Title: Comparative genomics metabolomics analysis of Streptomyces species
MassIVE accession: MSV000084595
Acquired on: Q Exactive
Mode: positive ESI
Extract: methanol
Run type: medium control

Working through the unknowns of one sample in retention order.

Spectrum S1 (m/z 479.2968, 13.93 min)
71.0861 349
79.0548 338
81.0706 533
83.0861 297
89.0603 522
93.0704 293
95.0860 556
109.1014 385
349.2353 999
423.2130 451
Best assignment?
Fragments with one fitting formula: 109.1014 C8H13+, 95.0860 C7H11+, 93.0704 C7H9+, 89.0603 C4H9O2+, 83.0861 C6H11+, 79.0548 C6H7+, 71.0861 C5H11+. No formula scored well. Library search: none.

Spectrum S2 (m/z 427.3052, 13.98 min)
71.0862 324 C5H11+
81.0705 999 C6H9+
85.0290 556 C4H5O2+
85.1017 303 C6H13+
93.0704 344 C7H9+
95.0860 937 C7H11+
109.1015 438 C8H13+
121.1014 297 C9H13+
279.2318 772 C18H31O2+
345.2422 376 C22H33O3+ loss of C2H10O3
Identity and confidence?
Best ion formula, uncertain: C24H43O6+. The call may need more than this one scan.

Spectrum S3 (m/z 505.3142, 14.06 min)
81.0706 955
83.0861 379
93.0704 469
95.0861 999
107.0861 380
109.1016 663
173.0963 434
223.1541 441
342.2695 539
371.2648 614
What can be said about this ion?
Fragments with one fitting formula: 109.1016 C8H13+, 107.0861 C8H11+, 95.0861 C7H11+, 93.0704 C7H9+, 83.0861 C6H11+. No formula scored well. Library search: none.

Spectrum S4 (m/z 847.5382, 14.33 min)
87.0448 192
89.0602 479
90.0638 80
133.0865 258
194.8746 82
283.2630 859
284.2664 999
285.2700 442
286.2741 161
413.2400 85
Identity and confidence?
Fragments with one fitting formula: 133.0865 C6H13O3+, 89.0602 C4H9O2+. No formula scored well. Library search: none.

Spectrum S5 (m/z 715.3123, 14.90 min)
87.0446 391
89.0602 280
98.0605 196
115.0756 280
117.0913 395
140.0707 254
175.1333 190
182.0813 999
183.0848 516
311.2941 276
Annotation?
Fragments with one fitting formula: 140.0707 C7H10NO2+, 117.0913 C6H13O2+, 115.0756 C6H11O2+, 98.0605 C5H8NO+, 89.0602 C4H9O2+, 87.0446 C4H7O2+. No formula scored well. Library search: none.

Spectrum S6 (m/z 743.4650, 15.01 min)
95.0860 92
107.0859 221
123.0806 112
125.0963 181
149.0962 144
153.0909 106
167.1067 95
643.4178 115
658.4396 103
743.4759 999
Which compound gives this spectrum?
Fragments with one fitting formula: 149.0962 C10H13O+, 125.0963 C8H13O+, 123.0806 C8H11O+, 107.0859 C8H11+, 95.0860 C7H11+. No formula scored well. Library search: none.

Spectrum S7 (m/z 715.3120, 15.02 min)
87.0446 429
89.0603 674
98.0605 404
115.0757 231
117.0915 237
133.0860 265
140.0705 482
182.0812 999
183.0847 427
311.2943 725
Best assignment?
Fragments with one fitting formula: 140.0705 C7H10NO2+, 133.0860 C6H13O3+, 117.0915 C6H13O2+, 115.0757 C6H11O2+, 98.0605 C5H8NO+, 89.0603 C4H9O2+, 87.0446 C4H7O2+. No formula scored well. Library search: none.

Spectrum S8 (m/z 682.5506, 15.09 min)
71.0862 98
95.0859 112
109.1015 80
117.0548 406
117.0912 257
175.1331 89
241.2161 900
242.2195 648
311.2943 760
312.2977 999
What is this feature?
Fragments with one fitting formula: 117.0912 C6H13O2+, 117.0548 C5H9O3+, 109.1015 C8H13+, 95.0859 C7H11+. No formula scored well. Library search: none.

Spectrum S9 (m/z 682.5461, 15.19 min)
89.0602 169
133.0861 83
311.2943 857 C20H39O2+
312.2977 999
Annotation?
The ion is C36H76NO10+. Likely class: Fatty Acyls.

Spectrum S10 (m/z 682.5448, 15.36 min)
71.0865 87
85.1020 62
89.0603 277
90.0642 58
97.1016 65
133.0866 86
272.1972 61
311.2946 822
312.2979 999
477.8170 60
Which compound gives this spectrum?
Fragments with one fitting formula: 133.0866 C6H13O3+, 97.1016 C7H13+, 89.0603 C4H9O2+. No formula scored well. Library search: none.

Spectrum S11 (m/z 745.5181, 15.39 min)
107.0859 999 C8H11+
108.0893 440
123.0807 465 C8H11O+
125.0963 981 C8H13O+
126.0997 522
149.0962 610 C10H13O+
150.0996 401
153.0910 423 C9H13O2+
167.1067 261 C10H15O2+
660.4449 361 C35H64O11+•
What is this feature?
Best ion formula, uncertain: C39H73N2O11+. This ion alone may not settle the call.

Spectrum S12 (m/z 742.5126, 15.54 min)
93.0704 245 C7H9+
95.0860 262 C7H11+
107.0859 999 C8H11+
123.0807 479 C8H11O+
125.0963 987 C8H13O+
149.0961 709 C10H13O+
153.0910 517 C9H13O2+
167.1068 261 C10H15O2+
311.2944 428 C20H39O2+
657.4363 318 C39H61O8+ loss of CH11NO3
Identity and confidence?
[M+NH4]+ of C40H68O11; best candidate, uncertain: Nigericin, COC1CC(CC2CCC(C)C(C(C)C(=O)O)O2)OC2(OC(C)(C3CCC(C)(C4OC(C5OC(O)(CO)C(C)CC5C)CC4C)O3)CC2C)C1C.
Ranked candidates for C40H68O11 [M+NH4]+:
  Nigericin, COC1CC(CC2CCC(C)C(C(C)C(=O)O)O2)OC2(OC(C)(C3CCC(C)(C4OC(C5OC(O)(CO)C(C)CC5C)CC4C)O3)CC2C)C1C: 52%
  Abierixin, COC1CC(CC(O)CCC(C)C=C(C)C(=O)O)OC2(OC(C)(C3CCC(C)(C4OC(C5OC(O)(CO)C(C)CC5C)CC4C)O3)CC2C)C1C: 12%
  CC1CC(C)C(O)(CO)OC1C1CC(C)C(C2(C)CCC(C3(C)CC(C)C4(OC(CC5CCC(C)C(C(C)C(=O)O)O5)CC(CO)C4C)O3)O2)O1: 4%
  not listed: 32%

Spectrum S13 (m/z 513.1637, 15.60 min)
70.0658 192 C4H8N+
72.0815 103 C4H10N+
84.0451 111 C4H6NO+
86.0971 223 C5H12N+
116.0709 103 C5H10NO2+
190.0472 257 C8H9NNaO3+
204.0633 339 C9H11NNaO3+
205.0670 205
388.1389 311 C20H22NO7+
389.1426 999
What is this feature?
Best ion formula, uncertain: C27H26N2NaO7+. This ion alone may not settle the call.

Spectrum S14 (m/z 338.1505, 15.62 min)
103.0547 119 C8H7+
107.0498 52 C7H7O+
190.0875 87 C11H12NO2+
250.0986 96 C15H12N3O+ loss of C4H8O2
251.1053 279 C15H13N3O+•
264.1127 81 C16H14N3O+ loss of C3H6O2
265.1211 801 C16H15N3O+•
279.1357 76
294.1600 999 C18H20N3O+ loss of CO2
338.1504 906 C19H20N3O3+ (precursor)
Which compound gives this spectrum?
C19H20N3O3+; most likely C19H19N3O3 as [M+H]+. No structure assigned.

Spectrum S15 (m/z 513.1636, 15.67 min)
70.0658 216 C4H8N+
72.0817 84 C4H10N+
86.0970 288 C5H12N+
120.0812 96 C8H10N+
190.0482 228 C8H9NNaO3+
191.0515 104
204.0632 429 C9H11NNaO3+
205.0671 182
388.1402 397 C20H22NO7+
389.1427 999
Best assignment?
Best ion formula, uncertain: C27H26N2NaO7+. This ion alone may not settle the call.
